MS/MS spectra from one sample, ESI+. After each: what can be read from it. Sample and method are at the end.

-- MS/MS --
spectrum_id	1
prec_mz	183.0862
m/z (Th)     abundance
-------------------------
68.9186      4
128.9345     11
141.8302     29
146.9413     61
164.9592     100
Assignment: Tentative composition C6H15O6+. Some main peaks are unassigned, so the spectrum may be mixed. Eluted at 1761 s. CE 35.

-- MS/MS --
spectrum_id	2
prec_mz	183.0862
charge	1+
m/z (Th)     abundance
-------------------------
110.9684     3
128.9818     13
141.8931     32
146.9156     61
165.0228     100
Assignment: Tentative composition C6H15O6+. Some main peaks are unassigned, so the spectrum may be mixed. Eluted at 1763 s. CE 35.

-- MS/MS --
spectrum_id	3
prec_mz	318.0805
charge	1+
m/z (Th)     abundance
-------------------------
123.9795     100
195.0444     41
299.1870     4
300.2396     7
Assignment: Tentative formulas, best first: C16H16NO4S+ (score 0.20, explains 66%). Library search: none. Eluted at 1768 s. CE 35.

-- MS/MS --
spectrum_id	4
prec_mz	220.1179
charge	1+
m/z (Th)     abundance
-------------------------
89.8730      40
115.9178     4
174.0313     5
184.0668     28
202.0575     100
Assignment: Tentative composition C9H18NO5+. Some main peaks are unassigned, so the spectrum may be mixed. Eluted at 1769 s. CE 35.

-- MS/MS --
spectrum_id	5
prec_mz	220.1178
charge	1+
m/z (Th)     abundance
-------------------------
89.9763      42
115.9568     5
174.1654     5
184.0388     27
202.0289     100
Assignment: Tentative composition C9H18NO5+. This scan alone may not settle the call. Some main peaks are unassigned, so the spectrum may be mixed. Eluted at 1771 s. CE 35.

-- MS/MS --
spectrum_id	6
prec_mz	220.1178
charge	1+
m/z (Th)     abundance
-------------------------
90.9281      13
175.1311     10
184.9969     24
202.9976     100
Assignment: Tentative composition C9H18NO5+. Some main peaks are unassigned, so the spectrum may be mixed. Eluted at 1792 s. CE 35.

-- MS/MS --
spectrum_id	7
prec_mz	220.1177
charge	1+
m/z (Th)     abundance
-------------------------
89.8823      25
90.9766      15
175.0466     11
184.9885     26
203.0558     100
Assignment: Tentative composition C9H18NO5+. Some main peaks are unassigned, so the spectrum may be mixed. Eluted at 1794 s. CE 35.

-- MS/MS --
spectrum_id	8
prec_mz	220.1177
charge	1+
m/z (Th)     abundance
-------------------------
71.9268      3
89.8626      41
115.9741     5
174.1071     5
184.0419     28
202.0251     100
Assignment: Tentative composition C9H18NO5+. This scan alone may not settle the call. Some main peaks are unassigned, so the spectrum may be mixed. Eluted at 1796 s. CE 35.

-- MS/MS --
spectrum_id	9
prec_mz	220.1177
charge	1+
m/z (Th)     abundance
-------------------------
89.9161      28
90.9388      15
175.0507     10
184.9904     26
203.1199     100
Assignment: Tentative composition C9H18NO5+. This scan alone may not settle the call. Some main peaks are unassigned, so the spectrum may be mixed. Eluted at 1797 s. CE 35.

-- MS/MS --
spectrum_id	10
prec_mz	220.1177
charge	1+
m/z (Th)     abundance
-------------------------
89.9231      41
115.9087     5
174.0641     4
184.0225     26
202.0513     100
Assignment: Tentative composition C9H18NO5+. This scan alone may not settle the call. Some main peaks are unassigned, so the spectrum may be mixed. Eluted at 1802 s. CE 35.

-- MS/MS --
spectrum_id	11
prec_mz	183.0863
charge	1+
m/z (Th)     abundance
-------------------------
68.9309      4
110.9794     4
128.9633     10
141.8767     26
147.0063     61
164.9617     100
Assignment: Tentative composition C6H15O6+. Some main peaks are unassigned, so the spectrum may be mixed. Eluted at 1814 s. CE 35.

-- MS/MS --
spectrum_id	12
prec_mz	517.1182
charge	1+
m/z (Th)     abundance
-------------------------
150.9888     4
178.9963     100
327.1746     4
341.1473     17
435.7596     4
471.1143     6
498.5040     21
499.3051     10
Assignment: Tentative formulas, best first: C29H20F3N2O2S+ (score 0.27, explains 48%). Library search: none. Eluted at 1820 s. CE 35.

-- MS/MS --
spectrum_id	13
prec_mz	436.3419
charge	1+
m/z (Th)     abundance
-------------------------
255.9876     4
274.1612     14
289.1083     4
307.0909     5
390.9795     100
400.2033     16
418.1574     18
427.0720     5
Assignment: Tentative composition C26H46NO4+. Some main peaks are unassigned, so the spectrum may be mixed. Eluted at 1824 s. CE 35.

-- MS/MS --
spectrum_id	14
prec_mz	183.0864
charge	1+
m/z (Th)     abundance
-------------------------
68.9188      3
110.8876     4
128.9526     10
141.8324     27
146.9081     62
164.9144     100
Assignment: Tentative composition C6H15O6+. This scan alone may not settle the call. Some main peaks are unassigned, so the spectrum may be mixed. Eluted at 1856 s. CE 35.

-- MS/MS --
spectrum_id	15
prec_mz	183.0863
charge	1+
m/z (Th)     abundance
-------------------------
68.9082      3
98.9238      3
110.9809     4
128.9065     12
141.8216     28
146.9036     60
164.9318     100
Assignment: Tentative composition C6H15O6+. Some main peaks are unassigned, so the spectrum may be mixed. Eluted at 1879 s. CE 35.

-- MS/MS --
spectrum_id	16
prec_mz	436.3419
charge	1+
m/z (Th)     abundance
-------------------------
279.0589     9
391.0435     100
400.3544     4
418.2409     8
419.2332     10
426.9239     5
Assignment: Tentative composition C26H46NO4+. Some main peaks are unassigned, so the spectrum may be mixed. Eluted at 1879 s. CE 35.

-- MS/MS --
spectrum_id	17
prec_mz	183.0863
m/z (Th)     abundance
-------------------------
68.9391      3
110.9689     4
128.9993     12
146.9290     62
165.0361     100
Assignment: Tentative composition C6H15O6+. Some main peaks are unassigned, so the spectrum may be mixed. Eluted at 1882 s. CE 35.

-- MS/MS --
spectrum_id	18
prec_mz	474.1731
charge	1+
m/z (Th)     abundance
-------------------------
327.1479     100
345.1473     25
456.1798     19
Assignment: Tentative formulas, best first: C28H28NO4S+ (score 0.44, explains 69%); C22H29NNaO9+ (score 0.23, explains 69%). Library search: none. Eluted at 1899 s. CE 35.

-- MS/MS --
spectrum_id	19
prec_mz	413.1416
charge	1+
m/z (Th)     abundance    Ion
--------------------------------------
281.0872     100          C11H13N4O5+ loss of C4H8N2O3
Assignment: [M+H]+ of C15H20N6O8; a weak lead is N6-Threonylcarbamoyladenosine, CC(O)C(NC(=O)Nc1ncnc2c1ncn2C1OC(CO)C(O)C1O)C(=O)O or something close to it. This scan alone may not settle the call. Eluted at 1939 s. CE 35.
Structure candidates for C15H20N6O8 [M+H]+, most likely first: 0.32 N6-Threonylcarbamoyladenosine, CC(O)C(NC(=O)Nc1ncnc2c1ncn2C1OC(CO)C(O)C1O)C(=O)O; 0.68 something else

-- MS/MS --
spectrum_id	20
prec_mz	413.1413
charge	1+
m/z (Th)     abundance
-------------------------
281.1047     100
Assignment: Tentative composition C15H21N6O8+. This scan alone may not settle the call. Eluted at 1942 s. CE 35.

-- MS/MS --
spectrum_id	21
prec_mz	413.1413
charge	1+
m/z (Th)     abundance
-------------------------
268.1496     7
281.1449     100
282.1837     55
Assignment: Tentative composition C15H21N6O8+. This scan alone may not settle the call. Eluted at 1943 s. CE 35.

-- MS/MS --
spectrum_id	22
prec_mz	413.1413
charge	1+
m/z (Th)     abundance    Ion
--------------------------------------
268.0742     8
281.0909     100          C14H11N5O2+•
282.0923     48
Assignment: [M+H]+ of C15H20N6O8; a weak lead is N6-Threonylcarbamoyladenosine, CC(O)C(NC(=O)Nc1ncnc2c1ncn2C1OC(CO)C(O)C1O)C(=O)O or something close to it. This scan alone may not settle the call. Eluted at 1945 s. CE 35.
Structure candidates for C15H20N6O8 [M+H]+, most likely first: 0.32 N6-Threonylcarbamoyladenosine, CC(O)C(NC(=O)Nc1ncnc2c1ncn2C1OC(CO)C(O)C1O)C(=O)O; 0.68 something else

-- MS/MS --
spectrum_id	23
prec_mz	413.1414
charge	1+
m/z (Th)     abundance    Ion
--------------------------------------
268.0341     6
281.0847     100          C6H13N6O7+ loss of C9H8O
282.0999     67
Assignment: Tentatively N6-Threonylcarbamoyladenosine, CC(O)C(NC(=O)Nc1ncnc2c1ncn2C1OC(CO)C(O)C1O)C(=O)O (C15H20N6O8, [M+H]+). This scan alone may not settle the call. Eluted at 1948 s. CE 35.
Structure candidates for C15H20N6O8 [M+H]+, most likely first: 0.61 N6-Threonylcarbamoyladenosine, CC(O)C(NC(=O)Nc1ncnc2c1ncn2C1OC(CO)C(O)C1O)C(=O)O; 0.39 something else

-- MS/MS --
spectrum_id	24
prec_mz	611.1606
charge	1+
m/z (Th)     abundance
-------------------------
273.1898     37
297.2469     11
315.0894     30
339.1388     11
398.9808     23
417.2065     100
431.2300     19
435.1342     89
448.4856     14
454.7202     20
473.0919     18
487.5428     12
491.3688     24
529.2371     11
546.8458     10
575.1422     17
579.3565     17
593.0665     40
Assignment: Tentative composition C27H31O16+. Some main peaks are unassigned, so the spectrum may be mixed. Eluted at 1957 s. CE 35.

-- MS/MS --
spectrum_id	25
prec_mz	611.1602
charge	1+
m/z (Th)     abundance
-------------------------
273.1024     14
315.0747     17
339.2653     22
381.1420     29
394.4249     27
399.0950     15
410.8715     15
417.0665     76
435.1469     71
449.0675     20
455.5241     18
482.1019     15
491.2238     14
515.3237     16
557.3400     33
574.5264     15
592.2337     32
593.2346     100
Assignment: Tentative composition C27H31O16+. This scan alone may not settle the call. Some main peaks are unassigned, so the spectrum may be mixed. Eluted at 1963 s. CE 35.

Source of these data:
Listed for the study as a whole: Petroselinum crispum, blank sample
Acquired on: LTQ-FT (Thermo Fisher Scientific)
This injection: organism: Petroselinum crispum; cultivar: Paramount; treatment: cultivation shelf grown, 34S labeled; tissue: root
Data set: LC-MS analysis of parsley
Accession: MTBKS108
